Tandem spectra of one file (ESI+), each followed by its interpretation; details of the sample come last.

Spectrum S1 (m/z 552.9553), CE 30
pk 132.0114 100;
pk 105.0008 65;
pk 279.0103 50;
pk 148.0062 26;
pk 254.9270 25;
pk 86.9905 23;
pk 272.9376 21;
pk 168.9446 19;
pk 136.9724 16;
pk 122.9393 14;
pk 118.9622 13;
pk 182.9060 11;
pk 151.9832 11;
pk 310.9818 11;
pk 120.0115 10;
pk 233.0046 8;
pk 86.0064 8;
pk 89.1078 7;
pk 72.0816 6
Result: Fragments with one fitting formula: 89.1078 C4H13N2+, 72.0816 C4H10N+. Eluted at 15.0 min.

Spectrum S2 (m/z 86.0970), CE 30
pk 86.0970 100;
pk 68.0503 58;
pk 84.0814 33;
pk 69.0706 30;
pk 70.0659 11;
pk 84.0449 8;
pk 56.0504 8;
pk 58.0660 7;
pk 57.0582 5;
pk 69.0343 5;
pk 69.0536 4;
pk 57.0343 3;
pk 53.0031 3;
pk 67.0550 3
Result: Likely formula C5H11N ([M+H]+, ion C5H12N+). Eluted at 15.0 min.

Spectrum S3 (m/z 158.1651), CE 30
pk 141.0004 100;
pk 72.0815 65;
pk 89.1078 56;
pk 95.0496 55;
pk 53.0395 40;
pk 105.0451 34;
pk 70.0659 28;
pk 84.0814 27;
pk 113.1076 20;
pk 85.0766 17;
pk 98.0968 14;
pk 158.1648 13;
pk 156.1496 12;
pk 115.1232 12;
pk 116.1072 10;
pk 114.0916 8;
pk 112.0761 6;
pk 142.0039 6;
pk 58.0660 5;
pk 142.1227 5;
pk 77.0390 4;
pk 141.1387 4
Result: The ion is C8H20N3+. (p = 0.92) The spectrum may be mixed. Eluted at 15.0 min.
Peak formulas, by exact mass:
  53.0395 = C4H5+
  58.0660 = C3H8N+
  70.0659 = C4H8N+
  72.0815 = C4H10N+
  77.0390 = C6H5+
  84.0814 = C5H10N+
  85.0766 = C4H9N2+
  89.1078 = C4H13N2+
  98.0968 = C6H12N+
  113.1076 = C6H13N2+
  115.1232 = C6H15N2+
  141.1387 = C8H17N2+
  158.1648 = precursor

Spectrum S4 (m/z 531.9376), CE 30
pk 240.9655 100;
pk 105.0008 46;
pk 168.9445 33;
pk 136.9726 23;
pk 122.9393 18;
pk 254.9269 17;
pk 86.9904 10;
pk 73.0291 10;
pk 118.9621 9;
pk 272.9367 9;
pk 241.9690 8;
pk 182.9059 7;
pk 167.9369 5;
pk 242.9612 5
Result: Reads as inorganic or metal-containing ion. (p = 0.80). Eluted at 15.0 min.

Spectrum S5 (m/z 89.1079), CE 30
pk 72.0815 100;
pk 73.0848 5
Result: Likely formula C4H12N2 ([M+H]+, ion C4H13N2+). (p = 0.81). Eluted at 15.0 min.
Chance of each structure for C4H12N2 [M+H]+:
  Putrescine, NCCCCN: 0.16
  1,1-Dimethylethylenediamine, CN(C)CCN: 0.05
  N-Ethylethylenediamine, CCNCCN: 0.03
  something else: 0.76
Peak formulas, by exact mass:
  72.0815 = C4H10N+

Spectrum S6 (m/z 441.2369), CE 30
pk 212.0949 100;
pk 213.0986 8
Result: Unassigned. Eluted at 15.1 min.

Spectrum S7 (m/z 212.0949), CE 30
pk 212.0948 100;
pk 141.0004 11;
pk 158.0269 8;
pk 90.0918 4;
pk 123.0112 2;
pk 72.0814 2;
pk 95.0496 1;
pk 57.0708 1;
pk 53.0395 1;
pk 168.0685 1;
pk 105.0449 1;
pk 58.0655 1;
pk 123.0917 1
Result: Ion formula probably C7H18NO4S+. Eluted at 15.1 min.

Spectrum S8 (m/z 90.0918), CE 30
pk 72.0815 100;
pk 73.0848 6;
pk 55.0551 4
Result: Tentatively Dimethylethanolamine, CN(C)CCO or a related isomer (C4H11NO, [M+H]+). (p = 0.52) The spectrum may be mixed. Eluted at 15.1 min.
Chance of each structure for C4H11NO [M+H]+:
  Dimethylethanolamine, CN(C)CCO: 0.37
  something else: 0.63
Peak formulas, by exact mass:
  55.0551 = C4H7+
  72.0815 = C4H10N+

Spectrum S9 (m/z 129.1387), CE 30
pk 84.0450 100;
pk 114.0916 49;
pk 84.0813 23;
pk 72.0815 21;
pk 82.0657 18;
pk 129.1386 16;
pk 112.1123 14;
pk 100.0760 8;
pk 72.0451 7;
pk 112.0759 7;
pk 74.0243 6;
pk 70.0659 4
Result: Likely formula C7H16N2 ([M+H]+, ion C7H17N2+). Some main peaks are unassigned, so the spectrum may be mixed. Eluted at 15.1 min.

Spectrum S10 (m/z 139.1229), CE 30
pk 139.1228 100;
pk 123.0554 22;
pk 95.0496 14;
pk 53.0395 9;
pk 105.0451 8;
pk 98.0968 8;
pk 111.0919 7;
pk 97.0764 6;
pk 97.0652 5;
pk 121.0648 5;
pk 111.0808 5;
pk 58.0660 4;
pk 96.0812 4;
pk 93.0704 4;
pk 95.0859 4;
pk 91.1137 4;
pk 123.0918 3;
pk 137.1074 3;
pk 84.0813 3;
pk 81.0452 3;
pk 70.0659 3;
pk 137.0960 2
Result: Ion formula probably C8H15N2+. The spectrum may be mixed. Eluted at 15.1 min.

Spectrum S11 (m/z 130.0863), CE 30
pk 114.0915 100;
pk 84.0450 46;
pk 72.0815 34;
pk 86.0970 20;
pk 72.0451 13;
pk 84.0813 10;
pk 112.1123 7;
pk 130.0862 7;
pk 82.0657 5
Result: Likely formula C6H11NO2 ([M+H]+, ion C6H12NO2+). (p = 0.81) The spectrum may be mixed. Eluted at 15.1 min.
Peak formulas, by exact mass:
  72.0451 = C3H6NO+
  72.0815 = C4H10N+
  82.0657 = C5H8N+
  84.0450 = C4H6NO+
  84.0813 = C5H10N+
  86.0970 = C5H12N+
  130.0862 = precursor

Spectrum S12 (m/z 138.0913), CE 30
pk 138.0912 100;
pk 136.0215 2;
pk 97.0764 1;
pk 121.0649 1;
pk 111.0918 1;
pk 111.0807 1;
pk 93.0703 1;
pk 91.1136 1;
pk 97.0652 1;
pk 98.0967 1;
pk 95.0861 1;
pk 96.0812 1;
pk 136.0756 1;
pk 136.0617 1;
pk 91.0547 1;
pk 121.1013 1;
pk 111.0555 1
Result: The ion is C8H12NO+. Eluted at 15.1 min.

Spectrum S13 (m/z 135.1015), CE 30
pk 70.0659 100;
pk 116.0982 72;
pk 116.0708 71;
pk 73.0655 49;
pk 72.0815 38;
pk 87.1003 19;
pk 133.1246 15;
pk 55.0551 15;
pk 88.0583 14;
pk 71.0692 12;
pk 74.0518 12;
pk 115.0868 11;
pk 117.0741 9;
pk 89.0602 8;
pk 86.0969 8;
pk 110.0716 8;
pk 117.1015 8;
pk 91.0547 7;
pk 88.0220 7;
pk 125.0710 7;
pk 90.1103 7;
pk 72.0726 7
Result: Fragments with one fitting formula: 89.0602 C4H9O2+, 86.0969 C5H12N+, 73.0655 C4H9O+, 72.0815 C4H10N+, 70.0659 C4H8N+. Commonly read as 70.0659 (proline immonium), though other structures fit. Eluted at 15.1 min.

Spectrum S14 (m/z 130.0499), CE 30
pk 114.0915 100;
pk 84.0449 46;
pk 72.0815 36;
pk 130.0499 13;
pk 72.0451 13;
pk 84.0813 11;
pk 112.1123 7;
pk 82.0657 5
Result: Ion formula probably C5H8NO3+. Some main peaks are unassigned, so the spectrum may be mixed. Eluted at 15.1 min.

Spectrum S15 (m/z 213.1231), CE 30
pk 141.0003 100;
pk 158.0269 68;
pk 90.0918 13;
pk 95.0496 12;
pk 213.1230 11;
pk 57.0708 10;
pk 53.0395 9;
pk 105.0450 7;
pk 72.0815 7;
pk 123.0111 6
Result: The ion is C10H17N2O3+. Another ion of the same compound would help confirm this. The spectrum may be mixed. Eluted at 15.2 min.

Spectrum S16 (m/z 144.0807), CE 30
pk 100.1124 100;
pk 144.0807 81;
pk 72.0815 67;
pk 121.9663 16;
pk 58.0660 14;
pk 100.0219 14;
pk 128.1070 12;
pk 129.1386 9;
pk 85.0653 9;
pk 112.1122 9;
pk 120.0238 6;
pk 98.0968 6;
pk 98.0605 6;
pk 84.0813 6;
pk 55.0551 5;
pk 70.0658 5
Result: Ion formula probably C10H10N+. Eluted at 15.2 min.

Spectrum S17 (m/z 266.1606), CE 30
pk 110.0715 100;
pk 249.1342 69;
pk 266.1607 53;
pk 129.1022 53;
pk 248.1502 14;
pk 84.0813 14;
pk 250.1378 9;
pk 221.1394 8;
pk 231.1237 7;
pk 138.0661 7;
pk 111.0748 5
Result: Likely formula C12H19N5O2 ([M+H]+, ion C12H20N5O2+). (p = 0.76). Eluted at 15.2 min.
Chance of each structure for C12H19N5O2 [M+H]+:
  NCCCCC1NC(=O)C(Cc2cnc[nH]2)NC1=O (in silico): 0.15
  something else: 0.85
Peak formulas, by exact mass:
  84.0813 = C5H10N+
  110.0715 = C5H8N3+
  129.1022 = C6H13N2O+
  138.0661 = C6H8N3O+
  231.1237 = C12H15N4O+
  248.1502 = C12H18N5O+
  249.1342 = C12H17N4O2+
  266.1607 = precursor

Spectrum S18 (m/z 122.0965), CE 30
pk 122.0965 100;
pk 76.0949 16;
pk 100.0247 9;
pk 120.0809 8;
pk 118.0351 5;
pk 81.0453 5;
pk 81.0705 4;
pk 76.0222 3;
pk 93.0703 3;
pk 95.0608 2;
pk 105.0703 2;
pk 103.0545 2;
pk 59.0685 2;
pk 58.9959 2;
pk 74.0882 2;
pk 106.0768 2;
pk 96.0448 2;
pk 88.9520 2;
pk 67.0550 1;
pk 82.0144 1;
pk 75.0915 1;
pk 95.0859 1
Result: Ion formula probably C8H12N+. Another ion of the same compound would help confirm this. Eluted at 15.2 min.

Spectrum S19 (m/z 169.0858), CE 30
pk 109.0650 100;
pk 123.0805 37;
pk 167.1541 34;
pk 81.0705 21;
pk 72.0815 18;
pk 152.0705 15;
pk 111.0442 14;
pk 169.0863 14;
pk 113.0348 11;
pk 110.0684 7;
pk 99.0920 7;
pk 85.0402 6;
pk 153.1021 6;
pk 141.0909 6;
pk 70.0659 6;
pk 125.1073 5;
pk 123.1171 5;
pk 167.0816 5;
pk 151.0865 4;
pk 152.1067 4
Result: Likely formula C9H12O3 ([M+H]+, ion C9H13O3+). (p = 0.89). Eluted at 15.2 min.
Peak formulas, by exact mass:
  81.0705 = C6H9+
  109.0650 = C7H9O+
  111.0442 = C6H7O2+
  123.0805 = C8H11O+
  141.0909 = C8H13O2+
  169.0863 = precursor

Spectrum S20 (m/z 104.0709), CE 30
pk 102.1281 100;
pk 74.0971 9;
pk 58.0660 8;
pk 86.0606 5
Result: Ion formula probably C4H10NO2+. Some main peaks are unassigned, so the spectrum may be mixed. Eluted at 15.2 min.

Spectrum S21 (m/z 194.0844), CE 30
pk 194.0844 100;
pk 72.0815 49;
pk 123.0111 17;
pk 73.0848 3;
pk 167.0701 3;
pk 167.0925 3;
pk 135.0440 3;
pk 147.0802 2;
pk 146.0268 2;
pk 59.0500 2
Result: Ion formula probably C7H16NO3S+. (p = 0.77). Eluted at 15.2 min.
Peak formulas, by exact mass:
  59.0500 = C3H7O+
  72.0815 = C4H10N+
  123.0111 = C3H7O3S+
  146.0268 = C5H8NO2S+
  194.0844 = precursor

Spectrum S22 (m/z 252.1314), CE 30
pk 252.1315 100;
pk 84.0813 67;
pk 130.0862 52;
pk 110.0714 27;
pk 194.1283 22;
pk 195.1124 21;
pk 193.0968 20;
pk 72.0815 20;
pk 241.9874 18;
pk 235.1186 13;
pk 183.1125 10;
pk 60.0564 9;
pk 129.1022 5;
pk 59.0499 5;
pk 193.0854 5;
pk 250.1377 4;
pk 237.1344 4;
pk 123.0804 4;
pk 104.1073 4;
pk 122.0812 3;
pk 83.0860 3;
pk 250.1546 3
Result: Likely formula C10H19N3O3 ([M+Na]+, ion C10H19N3NaO3+). Another ion of the same compound would help confirm this. (p = 0.83). Eluted at 15.2 min.
Peak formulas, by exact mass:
  59.0499 = C3H7O+
  72.0815 = C4H10N+
  83.0860 = C6H11+
  84.0813 = C5H10N+
  104.1073 = C5H14NO+
  110.0714 = C5H8N3+
  122.0812 = C4H12NO3+
  123.0804 = C8H11O+
  129.1022 = C6H13N2O+
  130.0862 = C6H12NO2+
  183.1125 = C9H15N2O2+
  193.0968 = C10H13N2O2+
  195.1124 = C10H15N2O2+
  252.1315 = precursor

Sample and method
Sample origin: Mus musculus gut microbiota
MS platform: Thermo Q Exactive Orbitrap
Study design: Fecal microbiota from mice were cultured anaerobically with 13C-labelled inulin or 13C-cellulose to trace fiber-derived metabolites. The design pairs each mouse sample across the two fibers, and the culture medium was analysed by stable isotope-resolved metabolomics.
Sample metadata: time: 24 h; material: culture medium of fecal microbiota; dose: 4 g/L; treatment: 13C-cellulose; method: HILIC positive mode
Dataset: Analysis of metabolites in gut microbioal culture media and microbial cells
